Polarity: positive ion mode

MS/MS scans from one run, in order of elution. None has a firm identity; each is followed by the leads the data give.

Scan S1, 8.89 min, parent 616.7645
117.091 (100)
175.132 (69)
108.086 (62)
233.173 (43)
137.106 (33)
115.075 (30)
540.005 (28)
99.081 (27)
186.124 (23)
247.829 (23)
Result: Likely inorganic or metal-containing ion. This scan alone may not settle the call. Estimated probability 0.75.

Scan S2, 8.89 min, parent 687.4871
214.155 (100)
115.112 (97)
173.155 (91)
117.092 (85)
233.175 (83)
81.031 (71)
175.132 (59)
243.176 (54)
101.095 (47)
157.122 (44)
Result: By mass alone: 157.122 C9H17O2+.

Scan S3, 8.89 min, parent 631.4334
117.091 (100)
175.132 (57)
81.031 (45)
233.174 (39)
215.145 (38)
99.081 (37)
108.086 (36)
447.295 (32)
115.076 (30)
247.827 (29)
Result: By mass alone: 117.091 C6H13O2+, 115.076 C6H11O2+, 99.081 C6H11O+.

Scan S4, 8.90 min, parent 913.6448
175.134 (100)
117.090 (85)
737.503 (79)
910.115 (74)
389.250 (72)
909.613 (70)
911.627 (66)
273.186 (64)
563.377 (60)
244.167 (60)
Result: No confident match or formula.

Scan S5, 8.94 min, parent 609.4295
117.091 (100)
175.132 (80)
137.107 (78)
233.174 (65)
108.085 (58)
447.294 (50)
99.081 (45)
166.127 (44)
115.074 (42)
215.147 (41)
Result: By mass alone: 137.107 C8H13N2+, 117.091 C6H13O2+, 99.081 C6H11O+.

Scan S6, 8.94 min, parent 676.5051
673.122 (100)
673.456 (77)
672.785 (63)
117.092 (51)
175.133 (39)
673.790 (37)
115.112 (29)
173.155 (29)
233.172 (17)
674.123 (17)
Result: By mass alone: 115.112 C7H15O+.

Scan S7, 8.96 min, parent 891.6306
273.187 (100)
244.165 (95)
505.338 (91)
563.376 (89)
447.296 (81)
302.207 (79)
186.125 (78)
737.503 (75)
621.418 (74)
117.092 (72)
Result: No annotation.

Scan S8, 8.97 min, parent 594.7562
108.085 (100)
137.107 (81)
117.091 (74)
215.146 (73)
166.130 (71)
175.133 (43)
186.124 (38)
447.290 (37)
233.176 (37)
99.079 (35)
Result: By mass alone: 137.107 C8H13N2+, 117.091 C6H13O2+.

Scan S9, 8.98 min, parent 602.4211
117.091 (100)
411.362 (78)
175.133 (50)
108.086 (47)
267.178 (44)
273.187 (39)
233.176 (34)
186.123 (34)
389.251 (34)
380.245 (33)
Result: By mass alone: 117.091 C6H13O2+.

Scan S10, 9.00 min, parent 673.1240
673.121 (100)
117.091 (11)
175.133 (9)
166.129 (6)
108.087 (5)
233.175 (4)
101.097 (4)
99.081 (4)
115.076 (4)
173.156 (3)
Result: By mass alone: 117.091 C6H13O2+, 99.081 C6H11O+.

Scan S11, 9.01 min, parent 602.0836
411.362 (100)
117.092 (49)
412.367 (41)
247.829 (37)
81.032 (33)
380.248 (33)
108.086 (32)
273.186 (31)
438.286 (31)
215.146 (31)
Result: Unassigned.

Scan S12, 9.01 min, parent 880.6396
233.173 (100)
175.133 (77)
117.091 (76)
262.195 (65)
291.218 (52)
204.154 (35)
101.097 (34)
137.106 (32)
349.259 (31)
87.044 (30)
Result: By mass alone: 117.091 C6H13O2+, 87.044 C4H7O2+.

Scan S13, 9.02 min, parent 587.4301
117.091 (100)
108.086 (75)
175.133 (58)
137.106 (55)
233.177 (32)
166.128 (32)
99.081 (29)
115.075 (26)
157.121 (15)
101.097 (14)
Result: By mass alone: 117.091 C6H13O2+, 115.075 C6H11O2+, 101.097 C6H13O+, 99.081 C6H11O+.

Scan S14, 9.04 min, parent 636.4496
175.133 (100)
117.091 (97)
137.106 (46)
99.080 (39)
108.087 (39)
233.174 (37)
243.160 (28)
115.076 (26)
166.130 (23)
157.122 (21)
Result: By mass alone: 157.122 C9H17O2+, 117.091 C6H13O2+.

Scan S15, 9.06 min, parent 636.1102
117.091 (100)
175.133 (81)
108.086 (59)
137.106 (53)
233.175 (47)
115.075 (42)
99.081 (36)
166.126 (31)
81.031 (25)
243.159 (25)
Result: By mass alone: 117.091 C6H13O2+, 99.081 C6H11O+.

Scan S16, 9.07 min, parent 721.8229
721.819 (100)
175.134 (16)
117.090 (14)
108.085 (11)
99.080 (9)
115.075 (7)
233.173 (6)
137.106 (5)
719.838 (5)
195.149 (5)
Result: By mass alone: 115.075 C6H11O2+, 99.080 C6H11O+.

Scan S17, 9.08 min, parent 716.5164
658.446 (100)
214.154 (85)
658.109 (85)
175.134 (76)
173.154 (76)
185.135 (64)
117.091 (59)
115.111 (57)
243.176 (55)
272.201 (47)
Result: Best ion formula, uncertain: C35H74NO13+. The call may need more than this one scan.

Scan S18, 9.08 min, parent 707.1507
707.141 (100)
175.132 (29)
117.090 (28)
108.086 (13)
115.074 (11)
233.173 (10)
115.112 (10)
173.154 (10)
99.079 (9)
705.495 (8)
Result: By mass alone: 115.112 C7H15O+.

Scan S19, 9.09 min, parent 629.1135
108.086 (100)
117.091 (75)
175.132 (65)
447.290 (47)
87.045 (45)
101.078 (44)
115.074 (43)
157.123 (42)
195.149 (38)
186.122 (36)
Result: By mass alone: 157.123 C9H17O2+, 117.091 C6H13O2+.

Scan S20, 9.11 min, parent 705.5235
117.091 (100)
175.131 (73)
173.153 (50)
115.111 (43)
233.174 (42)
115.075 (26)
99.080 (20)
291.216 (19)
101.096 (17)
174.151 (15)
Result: By mass alone: 117.091 C6H13O2+, 115.111 C7H15O+, 115.075 C6H11O2+, 101.096 C6H13O+.

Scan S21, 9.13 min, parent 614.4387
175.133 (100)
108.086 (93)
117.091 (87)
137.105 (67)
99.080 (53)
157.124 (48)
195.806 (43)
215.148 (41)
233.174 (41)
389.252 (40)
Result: By mass alone: 117.091 C6H13O2+.

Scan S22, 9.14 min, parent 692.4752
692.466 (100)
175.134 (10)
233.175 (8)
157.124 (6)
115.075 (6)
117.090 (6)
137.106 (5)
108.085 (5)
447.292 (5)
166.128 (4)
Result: By mass alone: 115.075 C6H11O2+.

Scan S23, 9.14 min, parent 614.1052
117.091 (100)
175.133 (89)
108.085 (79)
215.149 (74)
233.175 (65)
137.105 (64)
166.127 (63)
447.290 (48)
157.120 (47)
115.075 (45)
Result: By mass alone: 117.091 C6H13O2+, 115.075 C6H11O2+.

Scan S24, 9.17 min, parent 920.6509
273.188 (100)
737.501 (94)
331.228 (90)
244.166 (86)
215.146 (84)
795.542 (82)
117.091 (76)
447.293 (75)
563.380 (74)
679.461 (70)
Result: By mass alone: 117.091 C6H13O2+.

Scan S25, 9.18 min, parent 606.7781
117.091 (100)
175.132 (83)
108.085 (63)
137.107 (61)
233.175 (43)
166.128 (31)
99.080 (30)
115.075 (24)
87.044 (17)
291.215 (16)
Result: By mass alone: 117.091 C6H13O2+, 115.075 C6H11O2+, 99.080 C6H11O+, 87.044 C4H7O2+.

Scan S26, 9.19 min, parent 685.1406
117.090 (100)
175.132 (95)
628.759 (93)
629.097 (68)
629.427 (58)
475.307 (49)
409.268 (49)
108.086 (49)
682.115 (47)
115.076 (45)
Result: No annotation.

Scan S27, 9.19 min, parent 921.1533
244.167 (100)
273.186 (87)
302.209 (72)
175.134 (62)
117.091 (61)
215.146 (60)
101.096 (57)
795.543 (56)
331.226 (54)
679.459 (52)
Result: By mass alone: 117.091 C6H13O2+.

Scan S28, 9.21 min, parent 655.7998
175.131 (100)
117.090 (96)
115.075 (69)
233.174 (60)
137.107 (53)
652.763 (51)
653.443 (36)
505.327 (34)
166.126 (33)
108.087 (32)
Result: By mass alone: 137.107 C8H13N2+, 115.075 C6H11O2+.

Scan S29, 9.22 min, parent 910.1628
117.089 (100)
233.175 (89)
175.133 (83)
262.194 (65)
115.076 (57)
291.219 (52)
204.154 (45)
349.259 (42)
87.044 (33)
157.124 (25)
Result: By mass alone: 115.076 C6H11O2+, 87.044 C4H7O2+.

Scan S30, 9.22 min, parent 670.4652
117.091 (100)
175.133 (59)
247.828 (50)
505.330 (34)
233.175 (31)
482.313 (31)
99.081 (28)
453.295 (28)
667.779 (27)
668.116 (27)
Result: By mass alone: 117.091 C6H13O2+.

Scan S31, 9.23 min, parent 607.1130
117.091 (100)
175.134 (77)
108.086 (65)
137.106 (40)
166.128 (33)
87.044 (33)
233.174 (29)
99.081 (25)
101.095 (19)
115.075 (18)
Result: By mass alone: 117.091 C6H13O2+, 87.044 C4H7O2+.

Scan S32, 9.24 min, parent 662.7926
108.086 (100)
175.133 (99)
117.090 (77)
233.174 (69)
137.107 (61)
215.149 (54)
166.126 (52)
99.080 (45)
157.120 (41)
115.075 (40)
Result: By mass alone: 115.075 C6H11O2+, 99.080 C6H11O+.

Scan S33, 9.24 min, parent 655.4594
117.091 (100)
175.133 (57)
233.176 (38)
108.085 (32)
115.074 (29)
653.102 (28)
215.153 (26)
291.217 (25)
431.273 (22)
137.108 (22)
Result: By mass alone: 117.091 C6H13O2+.

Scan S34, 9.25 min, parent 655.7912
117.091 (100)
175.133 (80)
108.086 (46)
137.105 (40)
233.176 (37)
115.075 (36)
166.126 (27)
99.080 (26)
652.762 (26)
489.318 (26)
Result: By mass alone: 117.091 C6H13O2+, 115.075 C6H11O2+.
